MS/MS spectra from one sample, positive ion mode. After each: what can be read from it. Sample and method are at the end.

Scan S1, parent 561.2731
81.071	100	C6H9+
67.055	94	C5H7+
95.086	75	C7H11+
93.071	69	C7H9+
109.029	66	C6H5O2+
561.273	64	precursor
79.055	57	C6H7+
111.045	55	C6H7O2+
69.034	53	C4H5O+
73.029	49	C3H5O2+
91.055	41	C7H7+
109.102	38	C8H13+
107.086	36	C8H11+
335.258	36	C21H35O3+
Assignment: Ion formula probably C27H45O10S+. (p = 0.76). CE 27.5.

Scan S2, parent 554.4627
89.060	100
133.086	52
57.071	32	C4H9+
71.086	30	C5H11+
85.102	20	C6H13+
177.112	19
537.435	7
327.201	7	C14H31O8+
69.071	7	C5H9+
97.102	6	C7H13+
73.066	6	C4H9O+
111.117	5	C8H15+
83.086	5	C6H11+
299.294	5	C19H39O2+
Assignment: [M+NH4]+ of C29H60O8; a weak lead is CCCCCCCCCCCCCCCOCCOCCOCCOCCOCCOCCOCCO or something close to it. Likely class: Organooxygen compounds. (p = 0.64). CE 27.5.
Possible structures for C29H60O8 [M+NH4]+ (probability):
- CCCCCCCCCCCCCCCOCCOCCOCCOCCOCCOCCOCCO (0.64)
- none of these (0.36)

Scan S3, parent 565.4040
565.404	100	precursor
119.086	49	C9H11+
105.070	38	C8H9+
145.101	33	C11H13+
121.101	31	C9H13+
157.101	29	C12H13+
133.101	27	C10H13+
143.086	27	C11H11+
93.070	27	C7H9+
91.055	25	C7H7+
107.086	25	C8H11+
171.117	20	C13H15+
169.101	20	C13H13+
159.117	19	C12H15+
Assignment: [M+H]+ of C40H52O2; a weak lead is CC(C#CC1=C(C)CC(O)CC1(C)C)=CC=CC(C)=CC=CC=C(C)C=CC=C(C)C#CC1C(C)=CC(O)CC1(C)C or something close to it. Likely class: Prenol lipids. (p = 0.51). CE 27.5.
Possible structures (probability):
- violaxanthin, CC(C=CC=C(C)C=CC12OC1(C)CC(O)CC2(C)C)=CC=CC=C(C)C=CC=C(C)C=CC12OC1(C)CC(O)CC2(C)C as [M+H-2H2O]+ (0.05)
- CC(C#CC1=C(C)CC(O)CC1(C)C)=CC=CC(C)=CC=CC=C(C)C=CC=C(C)C#CC1C(C)=CC(O)CC1(C)C as [M+H]+ (0.05)
- none of these (0.90)

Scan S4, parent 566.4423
81.071	100	C6H9+
335.259	98	C21H35O3+
95.086	81	C7H11+
67.055	81	C5H7+
93.070	59	C7H9+
69.071	37	C5H9+
107.086	36	C8H11+
271.190	36	C15H27O4+
79.055	36	C6H7+
105.070	34	C8H9+
531.407	32
91.055	32	C7H7+
119.085	32	C9H11+
55.055	31	C4H7+
Assignment: Ion formula probably C33H60NO6+. CE 27.5.

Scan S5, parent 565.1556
419.098	100	C20H19O10+ (C6H10O4 lost)
383.076	90	C20H15O8+ (C6H14O6 lost)
299.055	81	C16H11O6+
353.066	69	C19H13O7+
329.066	54	C17H13O7+
337.071	45	C19H13O6+
365.066	39
325.071	38	C18H13O6+
85.029	36	C4H5O2+
71.050	35	C4H7O+
401.087	33	C20H17O9+ (C6H12O5 lost)
313.070	16
297.076	15	C17H13O5+
283.060	14	C16H11O5+
Assignment: [M+H]+ of C26H28O14; a weak lead is 6-C-[2-O-rhamnopyranosyl-(1''->2')]-xylopyranosylluteolin, CC1OC(OC2C(c3c(O)cc4oc(-c5ccc(O)c(O)c5)cc(=O)c4c3O)OCC(O)C2O)C(O)C(O)C1O or something close to it. Likely class: Flavonoids. (p = 0.52). CE 27.5.
Possible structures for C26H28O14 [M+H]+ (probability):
- CC1OC(OC2C(c3c(O)cc4oc(-c5ccc(O)c(O)c5)cc(=O)c4c3O)OC(CO)C2O)C(O)C(O)C1O (0.06)
- 6-C-[2-O-rhamnopyranosyl-(1''->2')]-xylopyranosylluteolin, CC1OC(OC2C(c3c(O)cc4oc(-c5ccc(O)c(O)c5)cc(=O)c4c3O)OCC(O)C2O)C(O)C(O)C1O (0.04)
- none of these (0.90)

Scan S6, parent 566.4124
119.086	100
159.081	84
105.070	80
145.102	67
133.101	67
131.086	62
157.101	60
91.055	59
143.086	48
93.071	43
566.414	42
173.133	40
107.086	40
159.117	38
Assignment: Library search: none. Formula candidates: C36H57NO2P+ (score 0.09, explains 96%). By mass alone: 173.133 C13H17+, 159.117 C12H15+, 157.101 C12H13+, 145.102 C11H13+, 143.086 C11H11+, 133.101 C10H13+, 131.086 C10H11+, 119.086 C9H11+, 107.086 C8H11+, 105.070 C8H9+, 93.071 C7H9+, 91.055 C7H7+. CE 27.5.

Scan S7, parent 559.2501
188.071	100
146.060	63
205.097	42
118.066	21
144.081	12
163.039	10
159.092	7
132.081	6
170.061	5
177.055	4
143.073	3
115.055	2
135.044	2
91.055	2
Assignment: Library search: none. Formula candidates: C25H39N2O12+ (score 0.54, explains 96%). Under C25H39N2O12+: fragment formulas: 205.097 C11H13N2O2+, 188.071 C11H10NO2+, 170.061 C11H8NO+, 163.039 C9H7O3+, 159.092 C10H11N2+, 146.060 C9H8NO+, 144.081 C10H10N+, 132.081 C9H10N+, 118.066 C8H8N+. CE 27.5.

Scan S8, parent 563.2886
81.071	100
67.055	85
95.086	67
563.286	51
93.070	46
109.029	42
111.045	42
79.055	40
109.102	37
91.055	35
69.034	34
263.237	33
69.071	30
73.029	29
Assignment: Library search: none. No formula scored well. By mass alone: 111.045 C6H7O2+, 109.102 C8H13+, 109.029 C6H5O2+, 95.086 C7H11+, 93.070 C7H9+, 91.055 C7H7+. CE 27.5.

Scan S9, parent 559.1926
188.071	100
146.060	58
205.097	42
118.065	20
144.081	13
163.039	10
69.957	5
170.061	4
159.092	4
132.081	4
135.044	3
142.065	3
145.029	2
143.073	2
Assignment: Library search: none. Formula candidates: C27H31N2O11+ (score 0.35, explains 84%). By mass alone: 144.081 C10H10N+, 118.065 C8H8N+. CE 27.5.

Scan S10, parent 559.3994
67.055	100	C5H7+
93.070	95	C7H9+
79.055	95	C6H7+
541.389	82	C34H53O5+ (H2O lost)
81.071	82	C6H9+
91.055	71	C7H7+
95.086	64	C7H11+
335.258	55	C21H35O3+
105.070	46	C8H9+
147.117	40	C11H15+
281.175	38	C16H25O4+
107.086	36	C8H11+
171.117	31	C13H15+
119.086	30	C9H11+
Assignment: Ion formula probably C34H55O6+. (p = 0.81). CE 27.5.

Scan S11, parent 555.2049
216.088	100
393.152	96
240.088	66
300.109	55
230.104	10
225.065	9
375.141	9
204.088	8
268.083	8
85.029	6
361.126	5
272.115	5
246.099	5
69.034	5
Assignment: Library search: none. No formula scored well. Precursor loses C6H10O5 to 393.152. CE 27.5.

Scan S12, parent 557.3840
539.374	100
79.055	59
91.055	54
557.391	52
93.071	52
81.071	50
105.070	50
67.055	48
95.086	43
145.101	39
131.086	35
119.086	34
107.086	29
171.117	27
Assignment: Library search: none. No formula scored well. Precursor loses H2O to 539.374. By mass alone: 171.117 C13H15+, 145.101 C11H13+, 131.086 C10H11+, 119.086 C9H11+, 107.086 C8H11+, 105.070 C8H9+, 95.086 C7H11+, 93.071 C7H9+, 91.055 C7H7+. CE 27.5.

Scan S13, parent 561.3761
561.377	100	precursor
249.110	21	C12H18NaO4+
305.137	7	C15H22NaO5+
95.086	3	C7H11+
57.071	3	C4H9+
71.086	3	C5H11+
313.276	2
67.055	2	C5H7+
81.071	2	C6H9+
69.071	1	C5H9+
57.034	1	C3H5O+
109.102	1	C8H13+
145.102	1	C11H13+
85.102	1	C6H13+
Assignment: Ion formula probably C31H54NaO7+. (p = 0.69). CE 27.5.

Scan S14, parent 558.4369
523.400	100	C31H55O6+ (H2O + NH3 lost)
313.274	68	C19H37O3+
211.133	57	C12H19O3+
81.034	47	C5H5O+
285.170	40	C15H25O5+
193.122	34	C12H17O2+
57.071	30	C4H9+
83.086	30	C6H11+
81.071	27	C6H9+
95.050	23	C6H7O+
67.055	22	C5H7+
95.086	21	C7H11+
71.086	20	C5H11+
91.055	17	C7H7+
Assignment: Ion formula probably C31H60NO7+. CE 27.5.

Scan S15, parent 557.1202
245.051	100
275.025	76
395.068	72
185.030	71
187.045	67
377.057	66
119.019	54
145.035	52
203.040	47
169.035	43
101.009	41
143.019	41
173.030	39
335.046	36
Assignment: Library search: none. No formula scored well. Precursor loses C6H10O5 to 395.068, C6H12O6 to 377.057. CE 27.5.

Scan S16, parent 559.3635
559.365	100	precursor
67.055	78	C5H7+
81.071	76	C6H9+
93.070	63	C7H9+
79.055	61	C6H7+
91.055	54	C7H7+
105.070	48	C8H9+
541.353	46	C33H49O6+ (H2O lost)
55.055	44	C4H7+
95.086	44	C7H11+
133.101	41	C10H13+
107.086	34	C8H11+
119.086	33	C9H11+
121.101	27	C9H13+
Assignment: Ion formula probably C33H51O7+. (p = 0.81). CE 27.5.

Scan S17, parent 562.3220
291.195	100	C18H27O3+
365.232	71	C21H33O5+ (C6H15NO6 lost)
67.055	20	C5H7+
81.071	19	C6H9+
91.055	18	C7H7+
55.055	16	C4H7+
79.055	16	C6H7+
69.071	14	C5H9+
223.133	14	C13H19O3+
93.070	12	C7H9+
105.070	12	C8H9+
273.185	11	C18H25O2+
109.102	10	C8H13+
119.086	10	C9H11+
Assignment: Likely formula C27H44O11 ([M+NH4]+, ion C27H48NO11+). (p = 0.87). CE 27.5.

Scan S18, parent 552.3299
184.073	100	C5H15NO4P+
86.097	37	C5H12N+
125.000	22	C2H6O4P+
104.107	22	C5H14NO+
552.332	9	precursor
60.082	8	C3H10N+
98.985	4
71.074	4
534.320	3
Assignment: Tentatively the lipid LPC 18:2;O2 (C26H50NO9P, [M+H]+). (p = 0.90). CE 27.5.

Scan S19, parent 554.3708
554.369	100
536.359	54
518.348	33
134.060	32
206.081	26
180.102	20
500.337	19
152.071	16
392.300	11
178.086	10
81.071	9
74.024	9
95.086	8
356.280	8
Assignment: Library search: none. Formula candidates: C30H52NO8+ (score 0.59, explains 81%). If right, neutral C30H51NO8, [M+H]+. Under C30H52NO8+: assigned ions: 536.359 C30H50NO7+, 518.348 C30H48NO6+, 500.337 C30H46NO5+, 392.300 C20H42NO6+, 356.280 C20H38NO4+, 206.081 C11H12NO3+, 180.102 C10H14NO2+, 178.086 C10H12NO2+, 152.071 C8H10NO2+, 134.060 C8H8NO+, 95.086 C7H11+, 81.071 C6H9+, 74.024 C2H4NO2+. CE 27.5.

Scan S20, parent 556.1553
136.062	100	C5H6N5+
81.034	44	C5H5O+
207.076	4
69.034	2
53.039	2
127.050	1
137.046	1
163.039	1
Assignment: [M+H]+ of C20H26N7O10P; a weak lead is Cc1cn(C2CC(OP(=O)(O)OCC3OC(n4cnc5c(N)ncnc54)CC3O)C(CO)O2)c(=O)[nH]c1=O or something close to it. Likely class: Pyrimidine nucleotides. (p = 0.52). CE 27.5.
Possible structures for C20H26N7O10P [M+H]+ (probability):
- Cc1cn(C2CC(OP(=O)(O)OCC3OC(n4cnc5c(N)ncnc54)CC3O)C(CO)O2)c(=O)[nH]c1=O (0.19)
- Cc1cn(C2CC(O)C(COP(=O)(O)OC3CC(n4cnc5c(N)ncnc54)OC3CO)O2)c(=O)[nH]c1=O (0.09)
- none of these (0.72)

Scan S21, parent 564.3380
349.238	100
367.249	71	C21H35O5+ (C6H15NO6 lost)
81.071	62	C6H9+
275.201	61	C18H27O2+
79.055	27	C6H7+
67.055	25	C5H7+
105.070	25	C8H9+
93.071	24	C7H9+
91.055	23	C7H7+
119.086	22	C9H11+
109.065	22	C7H9O+
95.086	20	C7H11+
107.086	18	C8H11+
55.055	16	C4H7+
Assignment: Ion formula C27H50NO11+; adduct and structure open. (p = 0.99). CE 27.5.

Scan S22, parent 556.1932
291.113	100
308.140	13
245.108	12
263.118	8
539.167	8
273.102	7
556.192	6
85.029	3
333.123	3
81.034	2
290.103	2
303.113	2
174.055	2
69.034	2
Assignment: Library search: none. Formula candidates: C27H30N3O10+ (score 0.81, explains 93%). Under C27H30N3O10+: assigned ions: 539.167 C27H27N2O10+, 308.140 C18H18N3O2+, 291.113 C18H15N2O2+, 273.102 C18H13N2O+, 263.118 C17H15N2O+, 245.108 C17H13N2+. CE 27.5.

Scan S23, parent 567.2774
567.276	100	precursor
549.267	25	C27H42NaO10+ (H2O lost)
67.055	7	C5H7+
469.202	5
81.034	5	C5H5O+
81.070	5	C6H9+
79.055	3	C6H7+
105.070	3	C8H9+
109.101	3	C8H13+
93.071	3	C7H9+
331.100	3	C12H20NaO9+
95.086	2	C7H11+
405.223	2
69.034	2	C4H5O+
Assignment: Ion formula probably C27H44NaO11+. (p = 0.63). CE 27.5.

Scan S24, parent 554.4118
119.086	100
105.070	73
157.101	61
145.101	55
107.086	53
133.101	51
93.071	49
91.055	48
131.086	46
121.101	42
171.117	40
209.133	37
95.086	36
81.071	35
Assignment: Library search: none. No formula scored well. By mass alone: 171.117 C13H15+, 157.101 C12H13+, 145.101 C11H13+, 133.101 C10H13+, 131.086 C10H11+, 121.101 C9H13+, 119.086 C9H11+, 107.086 C8H11+, 105.070 C8H9+, 95.086 C7H11+, 93.071 C7H9+, 91.055 C7H7+. CE 27.5.

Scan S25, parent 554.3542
95.086	100	C7H11+
81.071	96	C6H9+
177.164	92	C13H21+
121.101	79	C9H13+
93.070	74	C7H9+
321.242	62
107.086	61	C8H11+
69.071	50	C5H9+
123.117	48	C9H15+
109.102	44	C8H13+
91.055	36	C7H7+
105.070	30	C8H9+
67.055	28	C5H7+
79.055	27	C6H7+
Assignment: Ion formula probably C26H52NO11+. (p = 0.63). CE 27.5.

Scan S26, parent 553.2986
553.299	100	precursor
203.053	2	C6H12NaO6+
331.100	2	C12H20NaO9+
483.220	2	C22H36NaO10+ (C5H10 lost)
259.079	2	C9H16NaO7+
185.042	2	C6H10NaO5+
201.037	1	C6H10NaO6+
317.197	1	C16H29O6+
83.011	1	C2H4NaO2+
415.194	1	C18H32NaO9+ (C9H14O lost)
93.071	1	C7H9+
67.055	1	C5H7+
91.055	1	C7H7+
95.011	1	C3H4NaO2+
Assignment: Tentatively the lipid MGMG 18:3;O (C27H46O10, [M+Na]+). (p = 0.56). CE 27.5.

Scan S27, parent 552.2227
189.033	100
86.991	54	C3H3OS+
84.045	52	C4H6NO+
215.049	45
142.032	43	C6H8NOS+
143.028	36	C5H7N2OS+
85.011	36	C4H5S+
86.007	32	C3H4NS+
112.022	32	C5H6NS+
70.066	23	C4H8N+
102.038	23	C4H8NS+
130.050	22	C5H8NO3+
116.017	20	C4H6NOS+
287.070	19	C11H15N2O5S+
Assignment: Ion formula probably C22H38N3O11S+. (p = 0.56). CE 27.5.

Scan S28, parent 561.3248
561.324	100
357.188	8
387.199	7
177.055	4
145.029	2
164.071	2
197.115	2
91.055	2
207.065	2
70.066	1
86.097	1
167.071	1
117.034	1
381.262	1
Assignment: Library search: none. No formula scored well. Precursor loses C6H12O6 to 381.262. By mass alone: 167.071 C9H11O3+, 91.055 C7H7+, 86.097 C5H12N+. CE 27.5.

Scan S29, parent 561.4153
81.071	100	C6H9+
67.055	89	C5H7+
93.070	71	C7H9+
79.055	68	C6H7+
561.418	63	precursor
91.055	61	C7H7+
71.050	58	C4H7O+
95.086	40	C7H11+
107.086	38	C8H11+
133.101	37	C10H13+
105.070	34	C8H9+
121.101	28	C9H13+
55.055	23	C4H7+
123.117	20	C9H15+
Assignment: Ion formula probably C34H57O6+. (p = 0.59). CE 27.5.

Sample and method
Organism listed for the study: Phyllostachys edulis
Instrument: Q Exactive
Data set: Reference metabolome of Phyllostachys edulis, several tissues, redundant spectra removed
